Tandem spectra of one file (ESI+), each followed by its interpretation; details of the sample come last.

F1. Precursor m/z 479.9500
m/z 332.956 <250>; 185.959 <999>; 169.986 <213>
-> Likely inorganic or metal-containing ion. Retention 0.3 min.

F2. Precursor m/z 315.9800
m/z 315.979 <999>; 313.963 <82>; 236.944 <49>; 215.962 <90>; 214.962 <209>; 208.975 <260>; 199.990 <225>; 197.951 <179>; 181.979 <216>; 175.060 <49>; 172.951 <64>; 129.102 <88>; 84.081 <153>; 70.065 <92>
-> Fragments with one fitting formula: 84.081 C5H10N+, 70.065 C4H8N+. Often a marker: 84.081 (lysine or pipecolate immonium), 70.065 (proline immonium); isomers are possible. Retention 0.3 min.

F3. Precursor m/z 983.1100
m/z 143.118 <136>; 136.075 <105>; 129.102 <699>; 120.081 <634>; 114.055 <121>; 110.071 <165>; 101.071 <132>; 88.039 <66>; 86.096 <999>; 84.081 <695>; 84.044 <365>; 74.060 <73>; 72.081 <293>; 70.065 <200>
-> Fragments with one fitting formula: 143.118 C7H15N2O+, 129.102 C6H13N2O+, 120.081 C8H10N+, 114.055 C5H8NO2+, 110.071 C5H8N3+, 101.071 C4H9N2O+, 88.039 C3H6NO2+, 86.096 C5H12N+, 84.081 C5H10N+, 84.044 C4H6NO+, 74.060 C3H8NO+, 72.081 C4H10N+, 70.065 C4H8N+. Often a marker: 120.081 (phenylalanine immonium), 110.071 (histidine immonium), 86.096 (leucine or isoleucine immonium); isomers are possible. Retention 4.3 min.

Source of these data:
Sample origin: Mus musculus
Instrument: Q Exactive
Preparation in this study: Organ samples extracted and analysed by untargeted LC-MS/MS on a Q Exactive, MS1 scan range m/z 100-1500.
Material: heart
Sex: female
Study: ABX 3D Mouse Plates 22-28
MassIVE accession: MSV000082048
